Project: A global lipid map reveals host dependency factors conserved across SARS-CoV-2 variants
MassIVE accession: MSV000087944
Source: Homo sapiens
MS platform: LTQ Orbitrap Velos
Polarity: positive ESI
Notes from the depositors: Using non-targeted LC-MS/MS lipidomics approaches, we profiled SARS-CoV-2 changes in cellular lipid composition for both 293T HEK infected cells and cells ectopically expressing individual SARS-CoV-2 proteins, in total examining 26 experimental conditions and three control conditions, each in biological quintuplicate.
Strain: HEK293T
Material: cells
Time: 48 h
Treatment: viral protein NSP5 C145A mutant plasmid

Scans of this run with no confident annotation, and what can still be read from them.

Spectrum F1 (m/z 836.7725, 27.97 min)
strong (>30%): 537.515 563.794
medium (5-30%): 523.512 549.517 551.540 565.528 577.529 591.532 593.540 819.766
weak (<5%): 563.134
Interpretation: Tentative composition C52H102NO6+.

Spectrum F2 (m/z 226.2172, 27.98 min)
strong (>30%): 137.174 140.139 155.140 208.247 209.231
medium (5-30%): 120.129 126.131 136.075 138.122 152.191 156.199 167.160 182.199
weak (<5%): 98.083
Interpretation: Ion formula C14H28NO+; adduct and structure open. This scan alone may not settle the call. Some main peaks are unassigned, so the spectrum may be mixed.

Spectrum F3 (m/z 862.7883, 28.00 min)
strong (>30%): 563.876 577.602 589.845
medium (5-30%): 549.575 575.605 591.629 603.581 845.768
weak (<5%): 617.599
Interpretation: Tentative composition C54H104NO6+. This scan alone may not settle the call. Some main peaks are unassigned, so the spectrum may be mixed.

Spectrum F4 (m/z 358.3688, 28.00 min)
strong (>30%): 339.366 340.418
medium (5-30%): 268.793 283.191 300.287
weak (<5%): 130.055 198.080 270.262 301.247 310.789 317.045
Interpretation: Tentative composition C22H48NO2+. Some main peaks are unassigned, so the spectrum may be mixed.

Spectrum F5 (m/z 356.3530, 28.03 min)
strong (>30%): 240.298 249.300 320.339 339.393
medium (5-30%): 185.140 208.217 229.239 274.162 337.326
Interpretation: Tentative composition C22H46NO2+. Some main peaks are unassigned, so the spectrum may be mixed.

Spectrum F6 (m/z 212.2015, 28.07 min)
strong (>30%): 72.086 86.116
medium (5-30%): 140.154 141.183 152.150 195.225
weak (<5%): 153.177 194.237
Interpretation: Tentative composition C13H26NO+. Some main peaks are unassigned, so the spectrum may be mixed.

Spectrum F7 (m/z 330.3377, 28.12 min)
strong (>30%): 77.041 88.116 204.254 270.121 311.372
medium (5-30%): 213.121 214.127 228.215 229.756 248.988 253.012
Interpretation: Likely formula C20H40O2 ([M+NH4]+, ion C20H44NO2+). Some main peaks are unassigned, so the spectrum may be mixed.

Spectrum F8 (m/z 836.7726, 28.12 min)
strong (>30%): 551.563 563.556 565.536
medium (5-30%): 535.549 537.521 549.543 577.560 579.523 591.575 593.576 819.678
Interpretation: Tentative composition C52H102NO6+.

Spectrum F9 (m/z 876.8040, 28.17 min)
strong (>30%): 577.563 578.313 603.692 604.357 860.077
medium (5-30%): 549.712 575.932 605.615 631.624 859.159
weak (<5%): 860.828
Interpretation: Tentative composition C55H106NO6+.

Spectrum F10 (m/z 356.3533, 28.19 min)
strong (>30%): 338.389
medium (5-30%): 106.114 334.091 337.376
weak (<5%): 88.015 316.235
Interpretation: Ion formula C22H46NO2+; adduct and structure open. Some main peaks are unassigned, so the spectrum may be mixed.

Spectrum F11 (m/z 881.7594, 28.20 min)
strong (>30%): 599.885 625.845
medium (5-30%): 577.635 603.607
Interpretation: Ion formula C55H102NaO6+; adduct and structure open. This scan alone may not settle the call. Some main peaks are unassigned, so the spectrum may be mixed.

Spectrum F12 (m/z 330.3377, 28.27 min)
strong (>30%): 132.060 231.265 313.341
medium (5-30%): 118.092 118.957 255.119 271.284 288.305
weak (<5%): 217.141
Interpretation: Tentative composition C20H44NO2+. Some main peaks are unassigned, so the spectrum may be mixed.

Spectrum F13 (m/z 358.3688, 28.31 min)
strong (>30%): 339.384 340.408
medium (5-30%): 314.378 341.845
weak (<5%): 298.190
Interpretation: Tentative composition C22H48NO2+.

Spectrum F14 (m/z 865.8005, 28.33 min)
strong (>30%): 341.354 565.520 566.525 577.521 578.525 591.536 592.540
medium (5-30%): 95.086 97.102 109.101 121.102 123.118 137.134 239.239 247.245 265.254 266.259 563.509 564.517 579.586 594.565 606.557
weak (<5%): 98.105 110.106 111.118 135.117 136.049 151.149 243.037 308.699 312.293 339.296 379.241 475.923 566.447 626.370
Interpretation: Tentative composition C53H105N2O6+. This scan alone may not settle the call.
Annotated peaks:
  95.086: C7H11+
  97.102: C7H13+
  109.101: C8H13+
  111.118: C8H15+
  121.102: C9H13+
  123.118: C9H15+
  137.134: C10H17+
  151.149: C11H19+
  239.239: C16H31O+
  265.254: C18H33O+
  341.354: C21H45N2O+
  565.520: C36H69O4+
  577.521: C37H69O4+
  579.586: C37H75N2O2+
  591.536: C38H71O4+

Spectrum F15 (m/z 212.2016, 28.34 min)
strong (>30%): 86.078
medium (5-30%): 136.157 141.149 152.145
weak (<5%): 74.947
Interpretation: Tentative composition C13H26NO+. This scan alone may not settle the call. Some main peaks are unassigned, so the spectrum may be mixed.

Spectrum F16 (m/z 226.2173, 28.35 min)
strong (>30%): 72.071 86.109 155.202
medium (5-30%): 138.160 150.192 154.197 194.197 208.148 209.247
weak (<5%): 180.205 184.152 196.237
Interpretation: Tentative composition C14H28NO+. Some main peaks are unassigned, so the spectrum may be mixed.
